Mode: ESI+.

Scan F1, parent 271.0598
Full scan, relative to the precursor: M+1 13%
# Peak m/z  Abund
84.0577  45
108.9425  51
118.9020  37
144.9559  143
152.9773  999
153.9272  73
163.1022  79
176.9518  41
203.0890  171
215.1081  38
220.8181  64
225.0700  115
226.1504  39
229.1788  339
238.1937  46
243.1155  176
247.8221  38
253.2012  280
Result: Composition C15H11O5+; not identified further. Possibly formed in the source. Some main peaks are unassigned, so the spectrum may be mixed. RT = 50.3 min Collision energy 35.

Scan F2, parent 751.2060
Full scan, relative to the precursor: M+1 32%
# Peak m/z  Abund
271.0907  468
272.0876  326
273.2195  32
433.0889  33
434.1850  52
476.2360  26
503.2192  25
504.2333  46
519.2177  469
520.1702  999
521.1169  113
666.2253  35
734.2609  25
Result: Candidate ion formulas, none certain: C28H40N4O18P+ (score 0.13, explains 97%). RT = 51.6 min Collision energy 35.

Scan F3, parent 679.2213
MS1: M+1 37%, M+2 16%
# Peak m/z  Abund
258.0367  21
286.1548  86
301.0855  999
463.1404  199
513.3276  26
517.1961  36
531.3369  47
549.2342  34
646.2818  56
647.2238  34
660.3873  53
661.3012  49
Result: Ion formula probably C30H40NaO16+. RT = 57.2 min Collision energy 35.
Peaks: 301.0855 C20H13O3+ | 463.1404 C17H28NaO13+

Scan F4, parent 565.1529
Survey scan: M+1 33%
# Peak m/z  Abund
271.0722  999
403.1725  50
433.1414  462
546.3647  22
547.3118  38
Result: Candidate ion formulas, none certain: C21H29N2O16+ (score 0.12, explains 77%). RT = 57.3 min Collision energy 35.

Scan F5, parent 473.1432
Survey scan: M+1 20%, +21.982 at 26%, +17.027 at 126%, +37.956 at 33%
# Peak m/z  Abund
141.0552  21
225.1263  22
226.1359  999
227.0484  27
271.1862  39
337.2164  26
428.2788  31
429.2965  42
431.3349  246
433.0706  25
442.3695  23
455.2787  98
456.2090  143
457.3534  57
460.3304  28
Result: Candidate ion formulas, none certain: C24H25O10+ (score 0.14, explains 27%). RT = 57.9 min Collision energy 35.

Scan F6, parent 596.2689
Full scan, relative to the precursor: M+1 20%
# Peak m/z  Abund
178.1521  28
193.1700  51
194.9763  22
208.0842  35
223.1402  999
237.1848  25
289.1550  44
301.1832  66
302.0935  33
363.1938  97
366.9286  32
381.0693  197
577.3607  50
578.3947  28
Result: Unknown. RT = 58.1 min Collision energy 35.

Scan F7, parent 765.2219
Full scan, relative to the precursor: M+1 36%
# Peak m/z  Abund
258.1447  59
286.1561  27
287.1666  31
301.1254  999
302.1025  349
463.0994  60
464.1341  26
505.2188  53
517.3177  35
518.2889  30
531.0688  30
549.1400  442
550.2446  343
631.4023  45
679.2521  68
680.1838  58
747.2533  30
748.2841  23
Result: Ion formula probably C33H42NaO19+. A better scan would help confirm this. RT = 59.1 min Collision energy 35.

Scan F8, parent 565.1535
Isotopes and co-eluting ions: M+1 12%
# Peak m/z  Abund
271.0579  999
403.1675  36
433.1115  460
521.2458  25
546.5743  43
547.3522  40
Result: Losses from the precursor: C5H8O4 to 433.1115. Candidate ion formulas, none certain: C30H29O9S+ (score 0.10, explains 70%). RT = 59.6 min Collision energy 35.

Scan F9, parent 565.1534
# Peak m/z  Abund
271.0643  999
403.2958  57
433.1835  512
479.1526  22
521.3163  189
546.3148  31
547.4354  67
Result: Candidate ion formulas, none certain: C30H29O9S+ (score 0.11, explains 50%). RT = 60.6 min Collision energy 35.

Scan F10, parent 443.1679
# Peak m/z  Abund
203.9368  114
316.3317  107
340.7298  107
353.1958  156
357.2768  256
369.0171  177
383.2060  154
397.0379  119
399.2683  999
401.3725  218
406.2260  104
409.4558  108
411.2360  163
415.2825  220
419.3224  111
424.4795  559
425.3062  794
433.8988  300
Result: Ion formula probably C22H28NaO8+. Some main peaks are unassigned, so the spectrum may be mixed. RT = 60.6 min Collision energy 35.

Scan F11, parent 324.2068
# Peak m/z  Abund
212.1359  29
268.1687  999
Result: Ion formula probably C20H26N3O+. RT = 65.4 min Collision energy 35.
Peaks: 268.1687 C18H22NO+ loss of C2H4N2

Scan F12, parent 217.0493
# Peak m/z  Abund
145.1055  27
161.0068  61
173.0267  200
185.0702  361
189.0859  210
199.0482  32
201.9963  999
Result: Ion formula probably C12H9O4+. A better scan would help confirm this. Some main peaks are unassigned, so the spectrum may be mixed. RT = 68.5 min Collision energy 35.

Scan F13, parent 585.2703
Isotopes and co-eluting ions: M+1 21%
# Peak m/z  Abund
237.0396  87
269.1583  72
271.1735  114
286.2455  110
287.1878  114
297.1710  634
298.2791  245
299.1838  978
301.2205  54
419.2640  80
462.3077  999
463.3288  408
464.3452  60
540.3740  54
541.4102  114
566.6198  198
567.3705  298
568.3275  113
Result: Candidate ion formulas, none certain: C27H46N4O4PS2+ (score 0.13, explains 66%). RT = 68.9 min Collision energy 35.

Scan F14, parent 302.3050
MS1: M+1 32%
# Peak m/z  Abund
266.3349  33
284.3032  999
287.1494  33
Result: Ion formula probably C18H40NO2+. Some main peaks are unassigned, so the spectrum may be mixed. RT = 70.9 min Collision energy 35.

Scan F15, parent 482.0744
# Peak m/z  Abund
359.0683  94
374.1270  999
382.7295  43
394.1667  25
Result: Not annotated. The spectrum may be mixed. RT = 71.2 min Collision energy 35.

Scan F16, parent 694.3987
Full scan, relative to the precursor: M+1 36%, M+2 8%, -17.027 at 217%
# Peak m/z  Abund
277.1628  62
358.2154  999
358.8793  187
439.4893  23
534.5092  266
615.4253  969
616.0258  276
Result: Candidate ion formulas, none certain: C37H60NO9S+ (score 0.30, explains 55%). RT = 71.7 min Collision energy 35.

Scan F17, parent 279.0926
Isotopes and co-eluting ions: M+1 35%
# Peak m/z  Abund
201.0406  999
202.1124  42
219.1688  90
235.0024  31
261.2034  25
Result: [M+H]+ of C18H15OP; best candidate, uncertain: Triphenylphosphine oxide, O=P(c1ccccc1)(c1ccccc1)c1ccccc1. Some main peaks are unassigned, so the spectrum may be mixed. RT = 71.9 min Collision energy 35.

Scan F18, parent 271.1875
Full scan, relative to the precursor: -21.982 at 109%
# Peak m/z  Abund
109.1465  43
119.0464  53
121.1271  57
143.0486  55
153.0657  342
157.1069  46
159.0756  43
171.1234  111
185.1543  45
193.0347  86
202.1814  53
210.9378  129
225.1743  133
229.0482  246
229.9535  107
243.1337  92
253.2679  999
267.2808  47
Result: Low-mass fragments fit 171.1234 C7H15N4O+. RT = 72.3 min Collision energy 35.

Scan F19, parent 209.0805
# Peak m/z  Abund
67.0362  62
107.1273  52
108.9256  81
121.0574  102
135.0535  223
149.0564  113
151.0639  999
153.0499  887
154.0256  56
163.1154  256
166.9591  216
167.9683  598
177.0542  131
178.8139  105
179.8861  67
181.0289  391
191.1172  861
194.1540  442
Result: Ion formula probably C11H13O4+. The call may need more than this one scan. Some main peaks are unassigned, so the spectrum may be mixed. RT = 72.4 min Collision energy 35.

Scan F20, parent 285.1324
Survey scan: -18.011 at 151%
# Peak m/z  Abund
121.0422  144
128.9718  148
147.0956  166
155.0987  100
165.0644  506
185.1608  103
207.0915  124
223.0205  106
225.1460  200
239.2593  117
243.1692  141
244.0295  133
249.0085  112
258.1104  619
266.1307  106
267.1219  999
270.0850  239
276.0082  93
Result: Losses from the precursor: H2O to 267.1219. RT = 72.5 min Collision energy 35.

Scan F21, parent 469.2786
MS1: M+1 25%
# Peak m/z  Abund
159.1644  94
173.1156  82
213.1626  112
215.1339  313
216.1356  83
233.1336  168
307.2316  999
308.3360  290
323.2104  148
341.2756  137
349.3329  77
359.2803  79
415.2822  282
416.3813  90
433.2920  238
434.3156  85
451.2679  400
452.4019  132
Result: Ion formula probably C25H41O8+. RT = 72.7 min Collision energy 35.

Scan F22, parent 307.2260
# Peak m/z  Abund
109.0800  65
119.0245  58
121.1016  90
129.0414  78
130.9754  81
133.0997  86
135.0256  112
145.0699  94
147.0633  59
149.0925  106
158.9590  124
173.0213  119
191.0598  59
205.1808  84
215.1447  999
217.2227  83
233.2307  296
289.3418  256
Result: Low-mass fragments fit 121.1016 C9H13+. RT = 72.9 min Collision energy 35.

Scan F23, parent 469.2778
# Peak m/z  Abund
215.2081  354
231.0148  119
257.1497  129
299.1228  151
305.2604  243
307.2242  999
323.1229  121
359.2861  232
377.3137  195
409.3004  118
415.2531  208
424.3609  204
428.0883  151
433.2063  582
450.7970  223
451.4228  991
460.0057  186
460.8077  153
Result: Losses from the precursor: C6H10O5 to 307.2242. RT = 73.9 min Collision energy 35.

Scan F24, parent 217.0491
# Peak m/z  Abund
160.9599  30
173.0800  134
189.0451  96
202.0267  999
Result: Candidate ion formulas, none certain: C12H9O4+ (score 0.88, explains 39%). The first would be C12H8O4 as [M+H]+. RT = 74.6 min Collision energy 35.

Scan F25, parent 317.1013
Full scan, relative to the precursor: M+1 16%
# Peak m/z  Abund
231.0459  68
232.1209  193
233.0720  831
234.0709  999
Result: Composition C17H17O6+; not identified further. A better scan would help confirm this. Some main peaks are unassigned, so the spectrum may be mixed. RT = 74.8 min Collision energy 35.

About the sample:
Listed for the study as a whole: Petroselinum crispum, blank sample
Acquired on: LTQ-FT (Thermo Fisher Scientific)
This injection: organism: Petroselinum crispum; tissue: shoot; cultivar: Paramount; treatment: cultivation shelf grown
Data set: LC-MS analysis of parsley
